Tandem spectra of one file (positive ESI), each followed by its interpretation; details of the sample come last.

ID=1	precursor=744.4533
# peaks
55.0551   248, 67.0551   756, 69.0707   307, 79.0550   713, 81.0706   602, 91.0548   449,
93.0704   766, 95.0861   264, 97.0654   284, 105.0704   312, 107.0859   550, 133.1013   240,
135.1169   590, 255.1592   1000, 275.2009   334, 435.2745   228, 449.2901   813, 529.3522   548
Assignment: Ion formula probably C38H66NO13+. Energy setting: 27.5.
Peak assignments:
55.0551 C4H7+
67.0551 C5H7+
69.0707 C5H9+
79.0550 C6H7+
81.0706 C6H9+
91.0548 C7H7+
93.0704 C7H9+
95.0861 C7H11+
97.0654 C6H9O+
105.0704 C8H9+
107.0859 C8H11+
133.1013 C10H13+
135.1169 C10H15+
255.1592 C14H23O4+
275.2009 C18H27O2+
435.2745 C25H39O6+
449.2901 C26H41O6+

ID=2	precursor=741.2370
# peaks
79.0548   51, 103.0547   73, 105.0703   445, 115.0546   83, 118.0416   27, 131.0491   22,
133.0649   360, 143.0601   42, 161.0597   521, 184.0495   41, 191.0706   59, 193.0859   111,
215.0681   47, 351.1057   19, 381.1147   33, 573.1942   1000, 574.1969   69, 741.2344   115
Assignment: Ranked ion formulas (unconfirmed): C35H42NaO16+ (score 0.40, explains 95%). Fragments with one fitting formula: 115.0546 C9H7+, 105.0703 C8H9+, 103.0547 C8H7+, 79.0548 C6H7+. Energy setting: 27.5.

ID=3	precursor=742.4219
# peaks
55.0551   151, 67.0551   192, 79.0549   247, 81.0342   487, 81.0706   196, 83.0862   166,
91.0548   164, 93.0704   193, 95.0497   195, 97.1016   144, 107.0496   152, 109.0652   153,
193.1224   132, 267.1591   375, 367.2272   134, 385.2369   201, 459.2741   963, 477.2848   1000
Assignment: Fragments with one fitting formula: 109.0652 C7H9O+, 107.0496 C7H7O+, 97.1016 C7H13+, 95.0497 C6H7O+, 93.0704 C7H9+, 91.0548 C7H7+. Energy setting: 27.5.

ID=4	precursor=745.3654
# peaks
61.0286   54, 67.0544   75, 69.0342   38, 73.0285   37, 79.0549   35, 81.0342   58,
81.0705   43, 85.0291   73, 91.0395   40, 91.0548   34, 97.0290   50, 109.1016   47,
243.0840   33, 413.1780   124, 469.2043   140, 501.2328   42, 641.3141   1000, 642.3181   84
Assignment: Fragments with one fitting formula: 85.0291 C4H5O2+, 67.0544 C5H7+, 61.0286 C2H5O2+. Energy setting: 27.5.

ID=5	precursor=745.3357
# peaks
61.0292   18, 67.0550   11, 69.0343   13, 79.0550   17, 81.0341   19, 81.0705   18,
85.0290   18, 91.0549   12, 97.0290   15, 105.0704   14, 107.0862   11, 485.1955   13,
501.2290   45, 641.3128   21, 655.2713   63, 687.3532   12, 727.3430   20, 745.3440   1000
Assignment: Fragments with one fitting formula: 105.0704 C8H9+, 97.0290 C5H5O2+, 85.0290 C4H5O2+. Energy setting: 27.5.

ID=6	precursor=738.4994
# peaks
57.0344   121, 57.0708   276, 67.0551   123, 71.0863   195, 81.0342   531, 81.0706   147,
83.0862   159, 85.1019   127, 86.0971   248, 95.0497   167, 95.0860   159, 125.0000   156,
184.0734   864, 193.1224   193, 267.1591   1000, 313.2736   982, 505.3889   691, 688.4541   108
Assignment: Fragments with one fitting formula: 95.0860 C7H11+, 95.0497 C6H7O+, 86.0971 C5H12N+. Energy setting: 27.5.

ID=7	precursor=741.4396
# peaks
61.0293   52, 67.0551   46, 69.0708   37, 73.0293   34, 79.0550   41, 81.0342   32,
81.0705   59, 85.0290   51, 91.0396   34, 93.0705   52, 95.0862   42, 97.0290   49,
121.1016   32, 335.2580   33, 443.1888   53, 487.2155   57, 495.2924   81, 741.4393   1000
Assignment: Fragments with one fitting formula: 121.1016 C9H13+, 97.0290 C5H5O2+, 95.0862 C7H11+, 93.0705 C7H9+, 91.0396 C3H7O3+, 85.0290 C4H5O2+. Energy setting: 27.5.

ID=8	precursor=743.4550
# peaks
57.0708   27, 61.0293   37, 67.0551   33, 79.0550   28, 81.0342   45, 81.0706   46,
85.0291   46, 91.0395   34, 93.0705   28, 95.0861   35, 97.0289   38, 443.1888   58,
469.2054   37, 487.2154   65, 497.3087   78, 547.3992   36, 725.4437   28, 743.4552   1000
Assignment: Precursor loses H2O to 725.4437. Fragments with one fitting formula: 97.0289 C5H5O2+, 95.0861 C7H11+, 91.0395 C3H7O3+. Energy setting: 27.5.

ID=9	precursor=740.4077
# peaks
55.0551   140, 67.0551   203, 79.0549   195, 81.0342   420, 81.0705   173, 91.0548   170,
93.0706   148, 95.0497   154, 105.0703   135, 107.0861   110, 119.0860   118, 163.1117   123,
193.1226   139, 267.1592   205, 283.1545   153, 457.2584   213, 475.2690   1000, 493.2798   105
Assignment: Ion formula probably C34H62NO16+. Energy setting: 27.5.
Peak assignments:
55.0551 C4H7+
67.0551 C5H7+
79.0549 C6H7+
81.0342 C5H5O+
81.0705 C6H9+
91.0548 C7H7+
93.0706 C7H9+
95.0497 C6H7O+
105.0703 C8H9+
107.0861 C8H11+
119.0860 C9H11+
163.1117 C11H15O+
193.1226 C12H17O2+
267.1592 C15H23O4+
283.1545 C15H23O5+

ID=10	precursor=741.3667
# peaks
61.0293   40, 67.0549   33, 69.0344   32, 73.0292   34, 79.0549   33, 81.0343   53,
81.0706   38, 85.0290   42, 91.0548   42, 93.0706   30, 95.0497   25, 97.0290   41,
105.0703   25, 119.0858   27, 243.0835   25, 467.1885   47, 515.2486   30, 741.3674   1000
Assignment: Fragments with one fitting formula: 119.0858 C9H11+, 105.0703 C8H9+, 97.0290 C5H5O2+, 95.0497 C6H7O+, 91.0548 C7H7+, 85.0290 C4H5O2+. Energy setting: 27.5.

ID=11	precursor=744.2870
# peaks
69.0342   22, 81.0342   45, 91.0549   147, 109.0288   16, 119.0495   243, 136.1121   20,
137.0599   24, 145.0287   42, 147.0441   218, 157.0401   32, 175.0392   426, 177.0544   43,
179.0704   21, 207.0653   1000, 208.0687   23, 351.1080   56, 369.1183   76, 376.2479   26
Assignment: Ion formula probably C37H46NO15+. Energy setting: 27.5.
Peak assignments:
81.0342 C5H5O+
91.0549 C7H7+
119.0495 C8H7O+
145.0287 C9H5O2+
147.0441 C9H7O2+
175.0392 C10H7O3+
177.0544 C10H9O3+
207.0653 C11H11O4+
351.1080 C17H19O8+
369.1183 C17H21O9+

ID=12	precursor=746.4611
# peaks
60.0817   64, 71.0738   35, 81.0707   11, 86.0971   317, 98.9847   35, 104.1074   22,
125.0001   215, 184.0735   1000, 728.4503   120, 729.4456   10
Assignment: A weak lead: PC 30:4;O3, C38H68NO11P, [M+H]+. Energy setting: 27.5.
Peak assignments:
60.0817 C3H10N+
86.0971 C5H12N+
125.0001 C2H6O4P+
184.0735 C5H15NO4P+
728.4503 C38H67NO10P+ (loss of H2O)

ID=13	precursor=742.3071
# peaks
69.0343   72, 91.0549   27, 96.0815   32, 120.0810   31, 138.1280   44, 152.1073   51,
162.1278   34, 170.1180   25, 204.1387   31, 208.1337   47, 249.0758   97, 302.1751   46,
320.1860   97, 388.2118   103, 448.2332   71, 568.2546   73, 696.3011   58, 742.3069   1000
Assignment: Ranked ion formulas (unconfirmed): C38H48NO14+ (score 0.64, explains 86%). Assuming C38H48NO14+: fragment formulas: 696.3011 C37H46NO12+, 568.2546 C31H38NO9+, 448.2332 C24H34NO7+, 388.2118 C22H30NO5+, 320.1860 C18H26NO4+, 302.1751 C18H24NO3+, 249.0758 C13H13O5+, 208.1337 C12H18NO2+, 204.1387 C13H18NO+, 170.1180 C9H16NO2+, 162.1278 C11H16N+, 152.1073 C9H14NO+, 138.1280 C9H16N+, 120.0810 C8H10N+, 96.0815 C6H10N+, 91.0549 C7H7+, 69.0343 C4H5O+. Precursor loses CH2O2 to 696.3011. Energy setting: 27.5.

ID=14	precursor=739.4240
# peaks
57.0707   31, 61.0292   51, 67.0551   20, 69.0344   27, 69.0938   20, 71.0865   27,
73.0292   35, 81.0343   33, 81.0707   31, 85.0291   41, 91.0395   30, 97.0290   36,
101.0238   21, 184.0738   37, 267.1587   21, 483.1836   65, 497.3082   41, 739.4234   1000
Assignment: Fragments with one fitting formula: 101.0238 C4H5O3+, 97.0290 C5H5O2+, 91.0395 C3H7O3+, 85.0291 C4H5O2+. Energy setting: 27.5.

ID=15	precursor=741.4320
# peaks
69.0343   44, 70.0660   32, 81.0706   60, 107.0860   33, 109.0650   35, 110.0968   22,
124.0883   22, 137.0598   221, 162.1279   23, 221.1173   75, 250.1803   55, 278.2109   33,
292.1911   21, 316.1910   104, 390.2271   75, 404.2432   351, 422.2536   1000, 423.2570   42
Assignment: Ranked ion formulas (unconfirmed): C41H61N2O10+ (score 0.23, explains 85%). Energy setting: 27.5.

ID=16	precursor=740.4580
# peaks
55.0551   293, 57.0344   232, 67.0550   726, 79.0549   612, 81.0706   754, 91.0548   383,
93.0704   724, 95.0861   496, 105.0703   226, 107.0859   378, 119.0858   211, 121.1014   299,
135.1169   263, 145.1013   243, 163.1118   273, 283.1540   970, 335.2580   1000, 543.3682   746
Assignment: Ion formula probably C39H66NO12+. Energy setting: 27.5.
Peak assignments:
55.0551 C4H7+
57.0344 C3H5O+
67.0550 C5H7+
79.0549 C6H7+
81.0706 C6H9+
91.0548 C7H7+
93.0704 C7H9+
95.0861 C7H11+
105.0703 C8H9+
107.0859 C8H11+
119.0858 C9H11+
121.1014 C9H13+
135.1169 C10H15+
145.1013 C11H13+
163.1118 C11H15O+
283.1540 C15H23O5+
335.2580 C21H35O3+
543.3682 C33H51O6+

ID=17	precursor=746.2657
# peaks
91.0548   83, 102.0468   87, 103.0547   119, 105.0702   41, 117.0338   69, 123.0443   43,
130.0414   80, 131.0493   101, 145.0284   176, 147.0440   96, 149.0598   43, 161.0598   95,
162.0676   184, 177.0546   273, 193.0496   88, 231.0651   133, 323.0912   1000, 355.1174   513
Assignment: Ion C36H44NO16+, likely [M+NH4]+ of C36H40O16; structure open. Energy setting: 27.5.
Peak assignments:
91.0548 C7H7+
103.0547 C8H7+
105.0702 C8H9+
117.0338 C8H5O+
123.0443 C7H7O2+
131.0493 C9H7O+
145.0284 C9H5O2+
147.0440 C9H7O2+
149.0598 C9H9O2+
161.0598 C10H9O2+
162.0676 C10H10O2+•
177.0546 C10H9O3+
193.0496 C10H9O4+
231.0651 C13H11O4+
323.0912 C19H15O5+
355.1174 C20H19O6+

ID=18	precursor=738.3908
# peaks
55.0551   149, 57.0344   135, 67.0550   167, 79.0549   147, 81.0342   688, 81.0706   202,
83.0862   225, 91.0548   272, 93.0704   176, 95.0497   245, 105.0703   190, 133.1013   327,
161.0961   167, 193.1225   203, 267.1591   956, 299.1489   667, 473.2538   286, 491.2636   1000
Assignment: Ion formula probably C34H60NO16+. Energy setting: 27.5.
Peak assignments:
55.0551 C4H7+
57.0344 C3H5O+
67.0550 C5H7+
79.0549 C6H7+
81.0342 C5H5O+
81.0706 C6H9+
83.0862 C6H11+
91.0548 C7H7+
93.0704 C7H9+
95.0497 C6H7O+
105.0703 C8H9+
133.1013 C10H13+
161.0961 C11H13O+
193.1225 C12H17O2+
267.1591 C15H23O4+
299.1489 C15H23O6+

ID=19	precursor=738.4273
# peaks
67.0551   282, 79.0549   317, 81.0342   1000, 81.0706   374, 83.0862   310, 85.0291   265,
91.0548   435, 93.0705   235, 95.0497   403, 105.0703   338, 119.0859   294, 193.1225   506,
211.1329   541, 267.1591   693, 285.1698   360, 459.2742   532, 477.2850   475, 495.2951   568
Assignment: Ion C35H64NO15+, likely [M+NH4]+ of C35H60O15; structure open. Energy setting: 27.5.
Peak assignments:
67.0551 C5H7+
79.0549 C6H7+
81.0342 C5H5O+
81.0706 C6H9+
83.0862 C6H11+
85.0291 C4H5O2+
91.0548 C7H7+
93.0705 C7H9+
95.0497 C6H7O+
105.0703 C8H9+
119.0859 C9H11+
193.1225 C12H17O2+
211.1329 C12H19O3+
267.1591 C15H23O4+
285.1698 C15H25O5+

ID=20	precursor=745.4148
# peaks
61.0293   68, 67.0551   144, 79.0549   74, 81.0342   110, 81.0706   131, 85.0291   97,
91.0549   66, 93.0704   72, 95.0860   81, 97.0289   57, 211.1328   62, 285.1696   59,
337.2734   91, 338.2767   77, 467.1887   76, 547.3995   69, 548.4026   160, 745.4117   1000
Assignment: Fragments with one fitting formula: 97.0289 C5H5O2+, 95.0860 C7H11+, 93.0704 C7H9+, 91.0549 C7H7+. Energy setting: 27.5.

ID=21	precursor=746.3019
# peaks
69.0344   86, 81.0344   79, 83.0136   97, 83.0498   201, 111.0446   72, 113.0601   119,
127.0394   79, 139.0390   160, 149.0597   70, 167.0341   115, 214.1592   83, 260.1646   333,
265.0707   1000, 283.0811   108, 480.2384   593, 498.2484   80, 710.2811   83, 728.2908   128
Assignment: Ranked ion formulas (unconfirmed): C37H48NO15+ (score 0.82, explains 83%). Assuming C37H48NO15+: fragments: 728.2908 C37H46NO14+, 710.2811 C37H44NO13+, 498.2484 C28H36NO7+, 480.2384 C28H34NO6+, 283.0811 C13H15O7+, 265.0707 C13H13O6+, 260.1646 C16H22NO2+, 214.1592 C15H20N+, 167.0341 C8H7O4+, 149.0597 C9H9O2+, 139.0390 C7H7O3+, 127.0394 C6H7O3+, 113.0601 C6H9O2+, 111.0446 C6H7O2+, 83.0498 C5H7O+, 83.0136 C4H3O2+, 81.0344 C5H5O+, 69.0344 C4H5O+. Precursor loses H2O to 728.2908. Energy setting: 27.5.

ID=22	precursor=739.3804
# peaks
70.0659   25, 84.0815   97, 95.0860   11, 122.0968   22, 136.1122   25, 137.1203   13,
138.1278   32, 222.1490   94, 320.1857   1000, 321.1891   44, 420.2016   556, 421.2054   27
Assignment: Ranked ion formulas (unconfirmed): C41H59N2O6S2+ (score 0.13, explains 87%). Energy setting: 27.5.

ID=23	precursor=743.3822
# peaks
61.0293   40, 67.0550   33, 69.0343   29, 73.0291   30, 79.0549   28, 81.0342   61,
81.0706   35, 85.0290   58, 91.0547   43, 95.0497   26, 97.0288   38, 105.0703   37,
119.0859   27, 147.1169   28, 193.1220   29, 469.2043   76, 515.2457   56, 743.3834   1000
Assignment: Fragments with one fitting formula: 147.1169 C11H15+, 119.0859 C9H11+, 105.0703 C8H9+, 97.0288 C5H5O2+, 95.0497 C6H7O+, 91.0547 C7H7+, 85.0290 C4H5O2+. Energy setting: 27.5.

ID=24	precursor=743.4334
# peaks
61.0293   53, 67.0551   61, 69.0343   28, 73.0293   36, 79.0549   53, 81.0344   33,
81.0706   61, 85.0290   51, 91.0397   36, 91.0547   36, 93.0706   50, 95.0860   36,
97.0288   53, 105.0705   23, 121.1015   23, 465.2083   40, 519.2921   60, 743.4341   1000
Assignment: Fragments with one fitting formula: 121.1015 C9H13+, 105.0705 C8H9+, 97.0288 C5H5O2+, 95.0860 C7H11+, 91.0547 C7H7+, 85.0290 C4H5O2+, 79.0549 C6H7+. Energy setting: 27.5.

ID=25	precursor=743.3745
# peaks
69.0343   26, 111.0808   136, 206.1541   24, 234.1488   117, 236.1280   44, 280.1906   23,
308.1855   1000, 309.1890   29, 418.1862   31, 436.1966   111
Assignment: Ranked ion formulas (unconfirmed): C39H55N2O12+ (score 0.17, explains 89%). Fragments with one fitting formula: 111.0808 C7H11O+. Energy setting: 27.5.

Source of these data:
Organism listed for the study: Stemona japonica
Mass spectrometer: Q Exactive
Dataset: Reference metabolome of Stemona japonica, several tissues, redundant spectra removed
